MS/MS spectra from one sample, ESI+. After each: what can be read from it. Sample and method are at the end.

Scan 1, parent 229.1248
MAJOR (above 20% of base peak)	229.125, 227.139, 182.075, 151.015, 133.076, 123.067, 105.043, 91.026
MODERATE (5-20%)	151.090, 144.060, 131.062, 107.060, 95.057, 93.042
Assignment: Not annotated. Eluted at 2.9 min.

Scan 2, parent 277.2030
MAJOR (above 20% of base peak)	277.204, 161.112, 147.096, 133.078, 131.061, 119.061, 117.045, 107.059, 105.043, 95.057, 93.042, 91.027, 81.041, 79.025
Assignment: Small ions: 131.061 C8H7N2+, 117.045 C7H5N2+. Eluted at 4.4 min.

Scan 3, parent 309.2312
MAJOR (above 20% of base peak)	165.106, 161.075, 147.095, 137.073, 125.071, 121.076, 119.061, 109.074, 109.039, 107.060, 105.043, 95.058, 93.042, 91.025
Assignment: Small ions: 121.076 C7H9N2+, 107.060 C6H7N2+. Eluted at 5.0 min.

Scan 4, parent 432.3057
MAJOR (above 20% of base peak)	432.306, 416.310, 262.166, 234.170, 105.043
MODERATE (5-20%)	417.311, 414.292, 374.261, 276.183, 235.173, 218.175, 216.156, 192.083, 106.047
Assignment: Unassigned. Eluted at 3.9 min.

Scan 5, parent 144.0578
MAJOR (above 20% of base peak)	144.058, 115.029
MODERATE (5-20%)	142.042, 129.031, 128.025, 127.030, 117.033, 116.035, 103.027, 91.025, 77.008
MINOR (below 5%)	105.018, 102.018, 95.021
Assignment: Precursor loses NH3 to 127.030. Eluted at 2.3 min.

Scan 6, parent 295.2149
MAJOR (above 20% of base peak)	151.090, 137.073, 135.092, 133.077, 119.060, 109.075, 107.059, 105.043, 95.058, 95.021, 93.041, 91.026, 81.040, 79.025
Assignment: Small ions: 119.060 C7H7N2+, 109.075 C6H9N2+. Eluted at 4.4 min.

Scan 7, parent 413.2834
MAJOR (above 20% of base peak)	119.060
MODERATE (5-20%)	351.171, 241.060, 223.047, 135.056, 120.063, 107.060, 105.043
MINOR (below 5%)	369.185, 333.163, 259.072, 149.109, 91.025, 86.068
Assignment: Small ions: 119.060 C7H7N2+, 107.060 C6H7N2+. Eluted at 4.5 min.

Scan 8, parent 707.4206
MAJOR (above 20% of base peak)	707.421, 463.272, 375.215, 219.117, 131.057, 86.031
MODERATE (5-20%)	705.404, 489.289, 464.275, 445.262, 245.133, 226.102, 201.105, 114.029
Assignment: No confident match or formula. Eluted at 2.7 min.

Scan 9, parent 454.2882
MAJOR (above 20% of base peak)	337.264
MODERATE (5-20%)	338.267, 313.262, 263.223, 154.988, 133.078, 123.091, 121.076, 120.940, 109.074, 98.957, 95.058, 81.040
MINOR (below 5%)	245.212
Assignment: Small ions: 123.091 C7H11N2+, 121.076 C7H9N2+. Eluted at 5.0 min.

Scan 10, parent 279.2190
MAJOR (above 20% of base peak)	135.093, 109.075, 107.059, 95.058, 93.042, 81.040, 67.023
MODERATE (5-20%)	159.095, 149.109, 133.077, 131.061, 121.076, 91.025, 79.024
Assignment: Small ions: 121.076 C7H9N2+. Eluted at 5.0 min.

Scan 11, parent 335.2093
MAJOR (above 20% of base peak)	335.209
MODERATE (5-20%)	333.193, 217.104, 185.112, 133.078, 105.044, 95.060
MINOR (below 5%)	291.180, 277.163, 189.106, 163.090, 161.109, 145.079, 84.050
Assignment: Small ions: 105.044 C6H5N2+, 95.060 C5H7N2+. Eluted at 4.6 min.

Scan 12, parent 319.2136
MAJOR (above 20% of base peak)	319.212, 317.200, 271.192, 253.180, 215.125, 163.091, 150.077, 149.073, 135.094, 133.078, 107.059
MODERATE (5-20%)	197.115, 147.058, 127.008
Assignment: Unassigned. Eluted at 4.8 min.

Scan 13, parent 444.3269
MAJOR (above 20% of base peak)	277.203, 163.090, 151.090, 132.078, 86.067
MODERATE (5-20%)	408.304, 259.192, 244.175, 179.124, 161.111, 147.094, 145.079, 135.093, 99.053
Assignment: Precursor loses 2 H2O to 408.304. Eluted at 3.9 min.

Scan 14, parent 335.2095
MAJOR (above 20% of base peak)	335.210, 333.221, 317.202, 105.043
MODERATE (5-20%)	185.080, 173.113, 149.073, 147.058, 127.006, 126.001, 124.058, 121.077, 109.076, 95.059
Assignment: Small ions: 109.076 C6H9N2+. Eluted at 4.1 min.

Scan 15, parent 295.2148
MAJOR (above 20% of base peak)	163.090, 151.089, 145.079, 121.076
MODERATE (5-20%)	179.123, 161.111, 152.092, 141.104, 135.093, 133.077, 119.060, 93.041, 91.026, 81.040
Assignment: Small ions: 121.076 C7H9N2+, 119.060 C7H7N2+. Eluted at 4.5 min.

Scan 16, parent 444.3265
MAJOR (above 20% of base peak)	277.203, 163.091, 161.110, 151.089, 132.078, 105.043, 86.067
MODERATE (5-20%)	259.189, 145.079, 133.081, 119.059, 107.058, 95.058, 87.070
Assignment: Unknown. Eluted at 3.9 min.

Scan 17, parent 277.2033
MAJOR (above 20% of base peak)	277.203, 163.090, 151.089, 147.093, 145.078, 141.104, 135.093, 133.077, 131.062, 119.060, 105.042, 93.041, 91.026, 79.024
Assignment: Small ions: 119.060 C7H7N2+. Eluted at 4.5 min.

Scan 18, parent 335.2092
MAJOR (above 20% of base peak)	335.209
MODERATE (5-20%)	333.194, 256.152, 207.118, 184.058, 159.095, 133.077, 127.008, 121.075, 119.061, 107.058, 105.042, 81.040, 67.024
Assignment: Unassigned. Eluted at 4.7 min.

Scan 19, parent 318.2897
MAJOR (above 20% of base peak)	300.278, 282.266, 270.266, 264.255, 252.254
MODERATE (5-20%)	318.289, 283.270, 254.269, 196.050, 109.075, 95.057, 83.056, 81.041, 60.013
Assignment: Precursor loses H2O to 300.278. Small ions: 109.075 C6H9N2+. Eluted at 4.6 min.

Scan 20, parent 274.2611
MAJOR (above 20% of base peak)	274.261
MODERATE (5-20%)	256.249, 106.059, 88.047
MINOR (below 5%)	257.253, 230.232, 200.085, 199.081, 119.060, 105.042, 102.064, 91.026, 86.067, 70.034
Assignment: Precursor loses H2O to 256.249. Eluted at 4.2 min.

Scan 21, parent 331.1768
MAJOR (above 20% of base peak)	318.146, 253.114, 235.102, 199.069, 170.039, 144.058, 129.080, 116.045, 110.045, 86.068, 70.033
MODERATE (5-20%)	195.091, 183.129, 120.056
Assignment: Small ions: 120.056 C6H6N3+. Eluted at 2.3 min.

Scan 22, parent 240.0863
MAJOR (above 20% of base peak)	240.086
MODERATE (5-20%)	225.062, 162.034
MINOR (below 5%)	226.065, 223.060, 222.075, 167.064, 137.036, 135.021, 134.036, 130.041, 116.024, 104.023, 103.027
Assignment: Precursor loses NH3 to 223.060, H2O to 222.075. Eluted at 2.4 min.

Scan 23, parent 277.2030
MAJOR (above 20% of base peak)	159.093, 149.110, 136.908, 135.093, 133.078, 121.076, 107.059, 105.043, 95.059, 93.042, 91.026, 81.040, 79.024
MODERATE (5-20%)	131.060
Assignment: Small ions: 131.060 C8H7N2+, 121.076 C7H9N2+. Eluted at 4.7 min.

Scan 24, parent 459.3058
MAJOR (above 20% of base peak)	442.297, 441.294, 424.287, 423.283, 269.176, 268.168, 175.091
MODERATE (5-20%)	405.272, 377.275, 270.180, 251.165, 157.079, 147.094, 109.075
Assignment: Precursor loses H2O to 441.294, 2 H2O to 423.283, 3 H2O to 405.272. Small ions: 109.075 C6H9N2+. Eluted at 4.2 min.

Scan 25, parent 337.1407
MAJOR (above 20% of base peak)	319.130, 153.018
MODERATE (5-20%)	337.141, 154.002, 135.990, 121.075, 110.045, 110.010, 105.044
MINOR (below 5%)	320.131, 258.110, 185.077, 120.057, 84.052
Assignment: Precursor loses H2O to 319.130. Small ions: 105.044 C6H5N2+. Eluted at 2.8 min.

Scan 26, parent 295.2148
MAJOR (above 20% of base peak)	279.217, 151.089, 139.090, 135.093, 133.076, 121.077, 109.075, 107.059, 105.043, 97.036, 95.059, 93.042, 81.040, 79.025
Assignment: Small ions: 133.076 C8H9N2+, 109.075 C6H9N2+. Eluted at 4.6 min.

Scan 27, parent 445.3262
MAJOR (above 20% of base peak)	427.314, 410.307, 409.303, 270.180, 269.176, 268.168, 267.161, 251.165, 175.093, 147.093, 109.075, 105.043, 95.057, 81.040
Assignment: Precursor loses H2O to 427.314, 2 H2O to 409.303. Eluted at 4.3 min.

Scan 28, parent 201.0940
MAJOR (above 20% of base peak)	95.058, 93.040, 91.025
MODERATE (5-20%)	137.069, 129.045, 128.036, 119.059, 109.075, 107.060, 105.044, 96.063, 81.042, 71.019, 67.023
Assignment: No confident match or formula. Eluted at 3.3 min.

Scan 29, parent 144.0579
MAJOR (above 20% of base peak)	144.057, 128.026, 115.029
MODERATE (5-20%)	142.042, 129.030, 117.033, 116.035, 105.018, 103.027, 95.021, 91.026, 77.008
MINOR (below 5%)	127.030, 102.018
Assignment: Precursor loses NH3 to 127.030. Eluted at 2.4 min.

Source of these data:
Organism listed for the study: Several mushrooms species
Mass spectrometer: impact HD
Sample: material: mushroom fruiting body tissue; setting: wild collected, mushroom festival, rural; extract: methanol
Title: Mount Pisgah Mushrooms 2019 Samples
Tags: Mushrooms, Mount Pisgah
